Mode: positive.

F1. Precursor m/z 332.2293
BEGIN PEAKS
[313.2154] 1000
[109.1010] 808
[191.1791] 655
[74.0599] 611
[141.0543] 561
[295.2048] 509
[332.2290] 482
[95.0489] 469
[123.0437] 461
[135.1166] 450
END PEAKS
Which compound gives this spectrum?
Likely formula C21H30O3 ([M+H]+, ion C21H31O3+). The selected precursor is its M+1 isotope peak. (p = 0.89). Retention 6.4 min.

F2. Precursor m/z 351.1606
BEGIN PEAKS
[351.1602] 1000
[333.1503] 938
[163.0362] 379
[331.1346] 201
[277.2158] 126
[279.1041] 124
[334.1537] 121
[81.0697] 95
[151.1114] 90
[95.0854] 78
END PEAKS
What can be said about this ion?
Mass differences fit H2O to 333.1503. Fragments with one fitting formula: 151.1114 C10H15O+, 95.0854 C7H11+, 81.0697 C6H9+. Retention 6.4 min.

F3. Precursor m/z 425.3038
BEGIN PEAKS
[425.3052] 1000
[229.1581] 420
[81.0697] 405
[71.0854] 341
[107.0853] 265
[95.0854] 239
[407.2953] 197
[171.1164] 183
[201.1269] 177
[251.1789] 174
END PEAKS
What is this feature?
Tentative composition C28H41O3+. A better scan would help confirm this. (p = 0.81). Retention 6.4 min.
Peak formulas, by exact mass: 71.0854 C5H11+ | 81.0697 C6H9+ | 95.0854 C7H11+ | 107.0853 C8H11+ | 171.1164 C13H15+ | 201.1269 C14H17O+ | 229.1581 C16H21O+ | 251.1789 C19H23+ | 425.3052 C28H41O3+ precursor

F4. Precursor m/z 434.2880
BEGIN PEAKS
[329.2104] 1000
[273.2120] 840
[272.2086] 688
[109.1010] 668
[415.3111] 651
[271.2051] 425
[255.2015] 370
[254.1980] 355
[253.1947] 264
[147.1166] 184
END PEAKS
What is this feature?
Likely formula C25H36O5 ([M+NH4]+, ion C25H40NO5+). (p = 0.85). Retention 6.4 min.
Peak formulas, by exact mass: 109.1010 C8H13+ | 147.1166 C11H15+ | 253.1947 C19H25+ | 271.2051 C19H27O+ | 329.2104 C21H29O3+

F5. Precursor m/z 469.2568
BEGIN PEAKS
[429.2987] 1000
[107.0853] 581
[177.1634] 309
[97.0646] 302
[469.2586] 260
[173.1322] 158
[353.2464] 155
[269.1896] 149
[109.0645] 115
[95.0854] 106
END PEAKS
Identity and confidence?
Tentative composition C26H38NaO6+. Another ion of the same compound would help confirm this. (p = 0.80). Retention 6.4 min.
Peak formulas, by exact mass: 95.0854 C7H11+ | 97.0646 C6H9O+ | 107.0853 C8H11+ | 109.0645 C7H9O+ | 173.1322 C13H17+ | 177.1634 C13H21+ | 269.1896 C19H25O+ | 353.2464 C24H33O2+ | 469.2586 C26H38NaO6+ precursor

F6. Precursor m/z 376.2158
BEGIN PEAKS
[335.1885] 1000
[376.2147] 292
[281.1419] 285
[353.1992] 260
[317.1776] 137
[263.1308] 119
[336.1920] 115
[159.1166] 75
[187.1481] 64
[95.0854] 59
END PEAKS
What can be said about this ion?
Fragments with one fitting formula: 159.1166 C12H15+, 95.0854 C7H11+. Retention 6.4 min.

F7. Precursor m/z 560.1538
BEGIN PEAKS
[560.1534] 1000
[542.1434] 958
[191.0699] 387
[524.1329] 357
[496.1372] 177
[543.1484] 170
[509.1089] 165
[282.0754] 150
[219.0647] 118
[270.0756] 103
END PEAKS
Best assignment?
Tentatively COc1cc(O)c2c(c1)C1=CC3=Nc4cc(C)c(-c5cc(OC)cc(O)c5C(=O)O)cc4OC3(O)CC1(C)OC2=O or a related isomer (C30H25NO10, [M+H]+). (p = 0.52). Retention 6.4 min.
Chance of each structure for C30H25NO10 [M+H]+: COc1cc(O)c2c(c1)C1=CC3=Nc4cc(C)c(-c5cc(OC)cc(O)c5C(=O)O)cc4OC3(O)CC1(C)OC2=O (0.41) | something else (0.59)
Peak formulas, by exact mass: 191.0699 C11H11O3+ | 219.0647 C12H11O4+ | 270.0756 C15H12NO4+ | 282.0754 C16H12NO4+ | 496.1372 C29H22NO7+ (loss of CH2O2 + H2O) | 509.1089 C29H19NO8+• | 524.1329 C30H22NO8+ (loss of 2 H2O) | 542.1434 C30H24NO9+ (loss of H2O) | 560.1534 C30H26NO10+ precursor

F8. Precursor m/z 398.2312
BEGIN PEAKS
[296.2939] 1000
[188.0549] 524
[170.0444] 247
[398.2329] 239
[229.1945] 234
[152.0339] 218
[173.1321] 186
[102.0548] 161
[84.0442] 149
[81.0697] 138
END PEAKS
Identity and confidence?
Tentative composition C24H32NO4+. A better scan would help confirm this. Retention 6.4 min.

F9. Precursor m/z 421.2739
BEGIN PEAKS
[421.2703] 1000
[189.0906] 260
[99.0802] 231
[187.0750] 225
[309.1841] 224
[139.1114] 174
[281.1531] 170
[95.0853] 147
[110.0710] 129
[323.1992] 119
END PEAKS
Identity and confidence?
Candidate ion formulas, none certain: C28H37O3+ 0.69. Assuming C28H37O3+: fragments: 323.1992 C22H27O2+, 309.1841 C21H25O2+, 281.1531 C19H21O2+, 189.0906 C12H13O2+, 187.0750 C12H11O2+, 139.1114 C9H15O+, 99.0802 C6H11O+, 95.0853 C7H11+. Retention 6.4 min.

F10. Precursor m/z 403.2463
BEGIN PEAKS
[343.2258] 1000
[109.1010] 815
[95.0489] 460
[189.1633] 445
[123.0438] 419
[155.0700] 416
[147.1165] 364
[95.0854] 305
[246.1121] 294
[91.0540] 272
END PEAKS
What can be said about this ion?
Likely formula C24H34O5 ([M+H]+, ion C24H35O5+). Class: Prenol lipids. (p = 0.79). Retention 6.4 min.
Peak formulas, by exact mass: 91.0540 C7H7+ | 95.0489 C6H7O+ | 95.0854 C7H11+ | 109.1010 C8H13+ | 123.0438 C7H7O2+ | 147.1165 C11H15+ | 155.0700 C8H11O3+ | 189.1633 C14H21+ | 343.2258 C22H31O3+ (loss of C2H4O2)

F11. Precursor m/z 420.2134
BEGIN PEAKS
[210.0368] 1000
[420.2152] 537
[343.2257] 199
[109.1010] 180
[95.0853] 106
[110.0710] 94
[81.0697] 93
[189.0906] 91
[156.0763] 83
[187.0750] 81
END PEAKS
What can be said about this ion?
Tentative composition C24H31NNaO4+. Possibly formed in the source. Retention 6.4 min.

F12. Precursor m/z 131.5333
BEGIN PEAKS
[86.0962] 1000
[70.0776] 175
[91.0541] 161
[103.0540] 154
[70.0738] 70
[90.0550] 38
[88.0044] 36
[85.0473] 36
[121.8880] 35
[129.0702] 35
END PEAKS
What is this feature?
Not annotated. Retention 6.5 min.

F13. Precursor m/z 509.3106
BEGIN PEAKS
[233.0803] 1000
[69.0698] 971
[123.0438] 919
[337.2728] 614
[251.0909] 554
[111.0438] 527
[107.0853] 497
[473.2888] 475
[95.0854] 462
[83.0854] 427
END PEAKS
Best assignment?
Tentative composition C28H45O8+. Another ion of the same compound would help confirm this. (p = 0.77). Retention 6.5 min.
Peak formulas, by exact mass: 69.0698 C5H9+ | 83.0854 C6H11+ | 95.0854 C7H11+ | 107.0853 C8H11+ | 111.0438 C6H7O2+ | 123.0438 C7H7O2+ | 233.0803 C13H13O4+ | 251.0909 C13H15O5+ | 337.2728 C21H37O3+ | 473.2888 C28H41O6+ (loss of 2 H2O)

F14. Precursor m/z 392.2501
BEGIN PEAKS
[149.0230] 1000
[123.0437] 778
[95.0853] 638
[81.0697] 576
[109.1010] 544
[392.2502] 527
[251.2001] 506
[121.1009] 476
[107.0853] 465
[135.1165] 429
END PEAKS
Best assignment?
Likely formula C23H34O5 ([M+H]+, ion C23H35O5+). The selected precursor is its M+1 isotope peak. (p = 0.79). Retention 6.5 min.

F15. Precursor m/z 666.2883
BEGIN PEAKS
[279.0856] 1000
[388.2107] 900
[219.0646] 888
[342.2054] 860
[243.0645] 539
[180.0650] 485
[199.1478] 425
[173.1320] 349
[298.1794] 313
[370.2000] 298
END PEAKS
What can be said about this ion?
Candidate ion formulas, none certain: C36H44NO11+ 0.70. Assuming C36H44NO11+: peaks explained: 388.2107 C22H30NO5+, 370.2000 C22H28NO4+, 342.2054 C21H28NO3+, 298.1794 C19H24NO2+, 279.0856 C14H15O6+, 243.0645 C14H11O4+, 219.0646 C12H11O4+, 199.1478 C15H19+, 180.0650 C9H10NO3+, 173.1320 C13H17+. Retention 6.5 min.

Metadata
Organism or sample type: Alternaria
Acquired on: Q Exactive
Method: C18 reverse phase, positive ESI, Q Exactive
Time: 3 weeks
Material: fungal culture extract
Extract: ethyl acetate
Study: Chemical and Genetic Fungal Diversity
